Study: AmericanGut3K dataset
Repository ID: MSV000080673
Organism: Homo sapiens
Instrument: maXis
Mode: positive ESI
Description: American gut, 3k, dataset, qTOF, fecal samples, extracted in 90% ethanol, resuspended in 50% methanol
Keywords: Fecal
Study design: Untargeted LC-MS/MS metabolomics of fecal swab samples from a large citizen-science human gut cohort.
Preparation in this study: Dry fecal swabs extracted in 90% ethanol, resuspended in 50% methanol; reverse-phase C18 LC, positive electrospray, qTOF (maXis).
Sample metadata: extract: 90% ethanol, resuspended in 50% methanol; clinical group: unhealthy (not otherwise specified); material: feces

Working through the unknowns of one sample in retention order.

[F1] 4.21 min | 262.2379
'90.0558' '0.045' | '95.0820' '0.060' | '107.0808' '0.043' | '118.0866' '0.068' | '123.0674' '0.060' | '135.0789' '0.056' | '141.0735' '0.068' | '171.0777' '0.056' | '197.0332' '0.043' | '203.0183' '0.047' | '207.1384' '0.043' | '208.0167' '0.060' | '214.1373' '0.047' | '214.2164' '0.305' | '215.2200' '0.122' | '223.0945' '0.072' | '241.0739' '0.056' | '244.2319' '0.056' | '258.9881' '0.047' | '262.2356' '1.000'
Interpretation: Best ion formula, uncertain: C14H32NO3+.

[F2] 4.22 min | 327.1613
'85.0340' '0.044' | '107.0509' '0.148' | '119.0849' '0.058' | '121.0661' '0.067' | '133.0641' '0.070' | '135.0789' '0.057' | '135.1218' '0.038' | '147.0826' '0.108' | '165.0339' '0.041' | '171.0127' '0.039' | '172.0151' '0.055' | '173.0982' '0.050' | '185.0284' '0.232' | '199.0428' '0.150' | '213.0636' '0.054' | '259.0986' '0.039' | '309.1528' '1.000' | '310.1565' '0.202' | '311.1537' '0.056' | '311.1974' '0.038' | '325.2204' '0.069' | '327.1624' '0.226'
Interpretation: The ion is C20H23O4+. This scan alone may not settle the call.

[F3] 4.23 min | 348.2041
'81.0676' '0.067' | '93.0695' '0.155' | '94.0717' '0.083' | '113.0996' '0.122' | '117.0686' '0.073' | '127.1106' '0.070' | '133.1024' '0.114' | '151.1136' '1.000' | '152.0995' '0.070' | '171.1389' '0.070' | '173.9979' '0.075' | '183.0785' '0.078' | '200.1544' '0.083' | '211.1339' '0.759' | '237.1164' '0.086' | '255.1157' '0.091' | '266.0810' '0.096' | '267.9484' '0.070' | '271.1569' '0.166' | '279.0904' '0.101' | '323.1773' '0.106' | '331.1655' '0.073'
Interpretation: The ion is C16H30NO7+. This scan alone may not settle the call. Some main peaks are unassigned, so the spectrum may be mixed.

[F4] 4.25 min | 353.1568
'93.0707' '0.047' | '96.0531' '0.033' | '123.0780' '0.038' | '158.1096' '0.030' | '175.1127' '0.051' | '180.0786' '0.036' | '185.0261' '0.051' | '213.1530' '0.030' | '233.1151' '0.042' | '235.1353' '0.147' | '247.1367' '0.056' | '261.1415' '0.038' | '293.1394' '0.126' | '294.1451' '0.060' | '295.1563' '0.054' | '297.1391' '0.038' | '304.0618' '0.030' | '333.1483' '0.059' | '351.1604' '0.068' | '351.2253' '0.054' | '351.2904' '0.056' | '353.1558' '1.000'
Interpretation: Best ion formula, uncertain: C16H26NaO7+. This scan alone may not settle the call.

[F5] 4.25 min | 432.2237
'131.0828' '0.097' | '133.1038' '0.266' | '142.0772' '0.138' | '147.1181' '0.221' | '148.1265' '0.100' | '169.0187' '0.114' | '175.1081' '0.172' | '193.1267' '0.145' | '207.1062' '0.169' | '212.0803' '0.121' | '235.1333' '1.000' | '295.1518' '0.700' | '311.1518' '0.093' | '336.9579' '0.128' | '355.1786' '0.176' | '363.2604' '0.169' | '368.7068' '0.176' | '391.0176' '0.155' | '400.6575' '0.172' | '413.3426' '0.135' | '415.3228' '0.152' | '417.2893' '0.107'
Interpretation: Best ion formula, uncertain: C20H34NO9+.

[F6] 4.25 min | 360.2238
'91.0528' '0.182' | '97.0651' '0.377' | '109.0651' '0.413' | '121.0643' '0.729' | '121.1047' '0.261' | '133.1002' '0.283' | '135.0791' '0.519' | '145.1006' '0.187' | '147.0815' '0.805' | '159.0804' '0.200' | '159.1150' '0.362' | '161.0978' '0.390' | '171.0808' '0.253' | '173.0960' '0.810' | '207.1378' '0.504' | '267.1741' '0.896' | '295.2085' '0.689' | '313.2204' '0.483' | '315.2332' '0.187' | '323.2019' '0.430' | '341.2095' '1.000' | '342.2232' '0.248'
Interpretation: Fragments with one fitting formula: 145.1006 C11H13+, 109.0651 C7H9O+, 97.0651 C6H9O+.

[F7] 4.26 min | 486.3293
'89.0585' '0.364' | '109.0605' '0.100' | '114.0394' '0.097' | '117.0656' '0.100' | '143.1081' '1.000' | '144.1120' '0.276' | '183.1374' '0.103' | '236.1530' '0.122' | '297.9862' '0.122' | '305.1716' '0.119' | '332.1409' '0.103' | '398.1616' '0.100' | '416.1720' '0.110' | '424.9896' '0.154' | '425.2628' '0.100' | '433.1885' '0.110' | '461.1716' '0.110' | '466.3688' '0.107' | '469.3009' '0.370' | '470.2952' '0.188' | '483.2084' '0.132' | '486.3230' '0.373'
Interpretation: Best ion formula, uncertain: C22H48NO10+. This scan alone may not settle the call.

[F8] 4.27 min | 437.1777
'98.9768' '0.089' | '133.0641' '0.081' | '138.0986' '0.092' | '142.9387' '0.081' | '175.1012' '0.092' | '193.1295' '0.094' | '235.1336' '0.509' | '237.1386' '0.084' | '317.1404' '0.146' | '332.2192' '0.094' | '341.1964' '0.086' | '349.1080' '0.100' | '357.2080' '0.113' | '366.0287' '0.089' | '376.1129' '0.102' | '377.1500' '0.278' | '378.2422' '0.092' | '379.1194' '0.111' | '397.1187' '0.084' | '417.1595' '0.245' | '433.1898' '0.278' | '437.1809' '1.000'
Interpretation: Unassigned.

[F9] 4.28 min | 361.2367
'97.0655' '0.190' <C6H9O+> | '109.0644' '0.150' <C7H9O+> | '121.0643' '0.125' <C8H9O+> | '133.1021' '0.066' | '135.0794' '0.078' <C9H11O+> | '147.0812' '0.057' | '159.1163' '0.035' <C12H15+> | '161.0952' '0.056' <C11H13O+> | '173.0954' '0.118' <C12H13O+> | '173.1342' '0.033' | '207.1394' '0.149' | '208.1452' '0.033' | '267.1751' '0.097' <C19H23O+ loss of C3H10O3> | '269.1892' '0.041' <C19H25O+ loss of C3H8O3> | '295.2041' '0.054' <C21H27O+ loss of CH6O3> | '297.2201' '0.090' <C21H29O+ loss of CH2O2 + H2O> | '313.2165' '0.080' <C21H29O2+ loss of CH4O2> | '323.2007' '0.037' | '341.2098' '0.169' | '342.2165' '0.067' <C22H30O3+•> | '359.2214' '0.305' | '361.2380' '1.000' <C22H33O4+ (precursor)>
Interpretation: C22H33O4+; most likely C22H32O4 as [M+H]+. No structure assigned. Class: Steroids and steroid derivatives. Estimated probability 0.97.
Possible structures for C22H32O4 [M+H]+ (probability): 0.06 9alpha-hydroxy-3-oxo-23,24-bisnorchol-4-en-22-oate, CC(C(=O)O)C1CCC2C3CCC4=CC(=O)CCC4(C)C3(O)CCC12C; 0.05 CC1CC2C3CCC4=CC(=O)CCC4(C)C3CCC2(C)C1C(O)C(=O)O; 0.89 other

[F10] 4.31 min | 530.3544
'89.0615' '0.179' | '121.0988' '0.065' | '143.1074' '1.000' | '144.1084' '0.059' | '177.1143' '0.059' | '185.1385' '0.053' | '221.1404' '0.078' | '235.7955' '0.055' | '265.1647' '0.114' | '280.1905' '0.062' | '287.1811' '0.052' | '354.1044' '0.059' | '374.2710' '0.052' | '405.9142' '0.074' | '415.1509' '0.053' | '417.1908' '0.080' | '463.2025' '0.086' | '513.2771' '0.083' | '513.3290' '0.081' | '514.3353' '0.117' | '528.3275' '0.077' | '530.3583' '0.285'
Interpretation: The ion is C24H52NO11+. This scan alone may not settle the call.

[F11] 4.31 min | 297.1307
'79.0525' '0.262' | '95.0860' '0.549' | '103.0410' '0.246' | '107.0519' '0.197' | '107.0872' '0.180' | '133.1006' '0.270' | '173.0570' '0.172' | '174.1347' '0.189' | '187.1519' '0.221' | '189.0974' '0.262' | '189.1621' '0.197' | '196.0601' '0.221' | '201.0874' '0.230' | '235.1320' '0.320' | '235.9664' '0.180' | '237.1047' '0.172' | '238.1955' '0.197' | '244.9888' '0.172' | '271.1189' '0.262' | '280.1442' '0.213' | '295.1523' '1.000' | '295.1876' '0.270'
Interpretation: Fragments with one fitting formula: 95.0860 C7H11+.

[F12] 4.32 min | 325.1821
'108.0491' '0.117' | '110.1107' '0.088' | '125.0044' '0.091' <C6H5OS+> | '139.0164' '0.100' | '165.0365' '0.158' <C9H9OS+> | '171.0118' '1.000' <C7H7O3S+> | '185.0260' '0.927' <C8H9O3S+> | '186.0253' '0.158' | '199.0411' '0.211' <C9H11O3S+> | '213.0593' '0.150' | '242.0893' '0.106' | '247.1720' '0.091' | '259.0950' '0.147' | '276.9661' '0.088' | '279.1902' '0.103' | '285.0616' '0.111' | '292.7093' '0.091' | '307.1329' '0.117' | '309.1506' '0.155' <C17H25O3S+ loss of CH4> | '313.1517' '0.094' | '314.2019' '0.123' | '323.1577' '0.141'
Interpretation: Best ion formula, uncertain: C18H29O3S+. Estimated probability 0.60.

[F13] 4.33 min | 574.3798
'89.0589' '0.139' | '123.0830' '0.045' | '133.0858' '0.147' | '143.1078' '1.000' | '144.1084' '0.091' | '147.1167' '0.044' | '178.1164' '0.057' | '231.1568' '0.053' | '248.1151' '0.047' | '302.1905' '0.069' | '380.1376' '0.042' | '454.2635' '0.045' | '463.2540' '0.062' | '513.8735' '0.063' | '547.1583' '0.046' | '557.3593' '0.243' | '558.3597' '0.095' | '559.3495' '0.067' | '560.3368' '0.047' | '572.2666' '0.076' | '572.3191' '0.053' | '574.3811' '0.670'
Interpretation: Best ion formula, uncertain: C26H56NO12+. This scan alone may not settle the call.

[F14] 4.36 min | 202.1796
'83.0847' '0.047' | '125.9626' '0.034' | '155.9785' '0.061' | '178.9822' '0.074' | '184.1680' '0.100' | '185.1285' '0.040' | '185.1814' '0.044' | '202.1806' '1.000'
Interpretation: C11H24NO2+; most likely C11H23NO2 as [M+H]+. No structure assigned.

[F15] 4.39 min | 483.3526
'82.0733' '0.082' | '91.0528' '0.110' | '117.0911' '1.000' <C6H13O2+> | '119.0838' '0.082' | '132.0441' '0.093' | '133.0820' '0.085' | '147.1130' '0.088' | '151.1176' '0.082' | '155.0668' '0.093' | '164.0399' '0.104' | '175.1321' '0.731' <C9H19O3+> | '177.1366' '0.102' | '184.0127' '0.113' | '211.1355' '0.096' | '247.0860' '0.090' | '251.1890' '0.102' | '255.0970' '0.127' | '291.1808' '0.107' | '324.0806' '0.096' | '341.0518' '0.102' | '387.1664' '0.113' | '399.1622' '0.104'
Interpretation: [M+H]+ of C24H50O9, probably PPG (8), CC(O)COC(C)COC(C)COC(C)COC(C)COC(C)COC(C)COC(C)CO. Class: Organooxygen compounds. Estimated probability 0.83.
Possible structures for C24H50O9 [M+H]+ (probability): 0.83 PPG (8), CC(O)COC(C)COC(C)COC(C)COC(C)COC(C)COC(C)COC(C)CO; 0.06 CC(O)COC(C)COC(C)COC(C)COCC(C)OCC(C)OCC(C)OCC(C)O; 0.11 other

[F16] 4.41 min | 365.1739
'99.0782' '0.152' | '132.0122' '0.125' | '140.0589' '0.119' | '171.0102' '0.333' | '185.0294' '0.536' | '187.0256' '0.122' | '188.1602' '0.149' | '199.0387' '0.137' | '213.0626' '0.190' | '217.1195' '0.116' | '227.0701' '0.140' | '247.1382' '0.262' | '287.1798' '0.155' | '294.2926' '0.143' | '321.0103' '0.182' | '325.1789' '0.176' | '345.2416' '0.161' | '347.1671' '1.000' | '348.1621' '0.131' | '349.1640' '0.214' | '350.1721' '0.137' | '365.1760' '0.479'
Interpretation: No annotation.

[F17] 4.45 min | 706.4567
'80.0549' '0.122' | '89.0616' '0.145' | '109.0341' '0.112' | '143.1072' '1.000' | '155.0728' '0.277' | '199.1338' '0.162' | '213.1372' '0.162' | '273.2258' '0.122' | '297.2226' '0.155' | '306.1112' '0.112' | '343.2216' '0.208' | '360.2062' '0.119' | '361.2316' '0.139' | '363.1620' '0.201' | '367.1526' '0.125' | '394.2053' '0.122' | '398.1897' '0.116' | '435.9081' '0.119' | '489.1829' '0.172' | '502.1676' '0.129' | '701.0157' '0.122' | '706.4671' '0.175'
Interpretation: Best ion formula, uncertain: C32H68NO15+. This scan alone may not settle the call.

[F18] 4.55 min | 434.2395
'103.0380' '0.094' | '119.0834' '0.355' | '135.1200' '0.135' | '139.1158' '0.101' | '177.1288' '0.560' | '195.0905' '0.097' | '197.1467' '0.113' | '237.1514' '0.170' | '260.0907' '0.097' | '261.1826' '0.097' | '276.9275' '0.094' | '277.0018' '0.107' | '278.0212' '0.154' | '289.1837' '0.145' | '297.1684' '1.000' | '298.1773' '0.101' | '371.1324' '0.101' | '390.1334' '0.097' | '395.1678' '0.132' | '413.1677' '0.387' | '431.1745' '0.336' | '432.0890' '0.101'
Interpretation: Best ion formula, uncertain: C20H36NO9+. This scan alone may not settle the call. Some main peaks are unassigned, so the spectrum may be mixed.

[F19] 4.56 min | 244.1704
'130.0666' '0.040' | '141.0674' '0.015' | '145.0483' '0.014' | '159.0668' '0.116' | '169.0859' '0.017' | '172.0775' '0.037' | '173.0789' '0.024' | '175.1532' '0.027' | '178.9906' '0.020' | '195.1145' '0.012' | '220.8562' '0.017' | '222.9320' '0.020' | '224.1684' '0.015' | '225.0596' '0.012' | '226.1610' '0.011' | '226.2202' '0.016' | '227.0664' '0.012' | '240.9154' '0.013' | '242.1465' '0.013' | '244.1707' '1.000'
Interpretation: [M+H]+ of C16H21NO; a weak lead is HHQ, CCCCCCCc1cc(=O)c2ccccc2[nH]1 or something close to it.

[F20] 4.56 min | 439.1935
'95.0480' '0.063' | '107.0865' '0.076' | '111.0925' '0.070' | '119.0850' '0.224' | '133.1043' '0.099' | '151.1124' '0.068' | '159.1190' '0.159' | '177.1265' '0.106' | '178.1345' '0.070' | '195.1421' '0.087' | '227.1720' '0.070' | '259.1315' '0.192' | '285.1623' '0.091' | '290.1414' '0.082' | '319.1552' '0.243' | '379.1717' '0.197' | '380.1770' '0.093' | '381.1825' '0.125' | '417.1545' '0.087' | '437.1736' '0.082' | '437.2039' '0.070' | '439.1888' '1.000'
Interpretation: Losses from the precursor: C2H4O2 to 379.1717, C6H12O6 to 259.1315. Fragments with one fitting formula: 151.1124 C10H15O+, 119.0850 C9H11+.

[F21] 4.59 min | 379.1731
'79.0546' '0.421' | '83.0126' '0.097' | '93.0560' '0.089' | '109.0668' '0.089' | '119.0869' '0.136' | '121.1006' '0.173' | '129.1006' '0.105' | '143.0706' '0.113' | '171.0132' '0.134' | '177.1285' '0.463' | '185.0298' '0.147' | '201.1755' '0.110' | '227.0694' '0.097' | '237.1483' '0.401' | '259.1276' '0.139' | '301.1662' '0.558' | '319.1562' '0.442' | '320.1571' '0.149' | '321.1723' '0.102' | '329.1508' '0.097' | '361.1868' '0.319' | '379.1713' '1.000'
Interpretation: Fragments with one fitting formula: 143.0706 C7H11O3+, 121.1006 C9H13+, 83.0126 C4H3O2+, 79.0546 C6H7+.

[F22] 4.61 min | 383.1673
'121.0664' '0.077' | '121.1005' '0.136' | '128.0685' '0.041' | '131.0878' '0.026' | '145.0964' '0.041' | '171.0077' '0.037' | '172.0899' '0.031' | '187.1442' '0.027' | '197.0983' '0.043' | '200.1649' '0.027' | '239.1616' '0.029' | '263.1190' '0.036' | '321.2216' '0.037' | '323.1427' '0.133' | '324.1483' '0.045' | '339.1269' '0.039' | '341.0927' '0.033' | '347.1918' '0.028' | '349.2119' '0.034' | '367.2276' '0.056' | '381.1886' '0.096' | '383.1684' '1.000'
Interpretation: Best ion formula, uncertain: C17H28NaO8+. This scan alone may not settle the call.
